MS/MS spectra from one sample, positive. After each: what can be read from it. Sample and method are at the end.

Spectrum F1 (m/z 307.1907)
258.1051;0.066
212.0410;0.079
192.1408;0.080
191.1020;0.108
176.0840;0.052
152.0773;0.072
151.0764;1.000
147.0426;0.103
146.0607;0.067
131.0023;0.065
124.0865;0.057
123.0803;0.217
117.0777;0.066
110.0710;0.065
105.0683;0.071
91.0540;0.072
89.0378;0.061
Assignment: Composition C18H27O4+; not identified further. This scan alone may not settle the call. Eluted at 4.8 min.

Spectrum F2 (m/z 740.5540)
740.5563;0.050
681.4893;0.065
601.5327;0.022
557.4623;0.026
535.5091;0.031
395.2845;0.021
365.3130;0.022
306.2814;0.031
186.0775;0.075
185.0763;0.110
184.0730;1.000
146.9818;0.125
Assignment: Probably PC O-34:4, C42H78NO7P, as [M+H]+. Confidence 0.82. Eluted at 8.7 min.

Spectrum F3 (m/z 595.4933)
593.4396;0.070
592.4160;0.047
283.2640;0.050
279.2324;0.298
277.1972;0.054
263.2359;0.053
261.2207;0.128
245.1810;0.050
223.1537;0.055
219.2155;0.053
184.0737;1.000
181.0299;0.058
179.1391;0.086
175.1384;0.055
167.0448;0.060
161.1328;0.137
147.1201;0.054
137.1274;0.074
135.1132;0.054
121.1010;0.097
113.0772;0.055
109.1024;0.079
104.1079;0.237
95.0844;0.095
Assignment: Fragments with one fitting formula: 161.1328 C12H17+, 121.1010 C9H13+. Eluted at 8.9 min.

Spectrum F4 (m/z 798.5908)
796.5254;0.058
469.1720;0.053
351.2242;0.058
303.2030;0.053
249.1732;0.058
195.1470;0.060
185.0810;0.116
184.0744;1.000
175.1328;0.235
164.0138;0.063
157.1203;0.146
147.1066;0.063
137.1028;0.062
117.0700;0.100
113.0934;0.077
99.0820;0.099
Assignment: Ion formula probably C45H83NO8P+. Eluted at 9.9 min.

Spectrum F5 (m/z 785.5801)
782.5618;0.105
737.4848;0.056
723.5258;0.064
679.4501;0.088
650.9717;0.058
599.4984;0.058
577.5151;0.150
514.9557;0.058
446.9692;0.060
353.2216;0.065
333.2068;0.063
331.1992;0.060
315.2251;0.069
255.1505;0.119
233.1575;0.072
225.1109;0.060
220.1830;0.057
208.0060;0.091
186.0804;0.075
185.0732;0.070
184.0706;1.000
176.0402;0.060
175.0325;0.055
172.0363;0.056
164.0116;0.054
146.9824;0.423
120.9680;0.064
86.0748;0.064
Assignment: Ion formula probably C43H82N2O8P+. Eluted at 12.9 min.

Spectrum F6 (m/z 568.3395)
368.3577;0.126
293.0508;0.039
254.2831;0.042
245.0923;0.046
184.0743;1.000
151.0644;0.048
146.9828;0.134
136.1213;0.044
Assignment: Ion formula probably C30H51NO7P+. Eluted at 13.3 min.

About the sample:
Sample origin: Mus musculus
Mass spectrometer: maXis
Study design: Antibiotic-treated mice were gavaged with individual bile acids (glycocholic, taurocholic, tyrosocholic, or a phenylalanocholic/leucocholic/tyrosocholic mix) or vehicle. Tissues and blood from many body sites were profiled by LC-MS to map bile acid distribution.
Preparation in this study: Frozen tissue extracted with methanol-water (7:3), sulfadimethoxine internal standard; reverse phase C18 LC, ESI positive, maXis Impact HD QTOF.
Material: colon
Health: healthy
Treatment: vehicle gavage
Extract: methanol-water (7:3)
Background: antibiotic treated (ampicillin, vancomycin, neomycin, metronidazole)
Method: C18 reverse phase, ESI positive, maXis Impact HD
Title: Antibiotic Mice All Tissue
Accession: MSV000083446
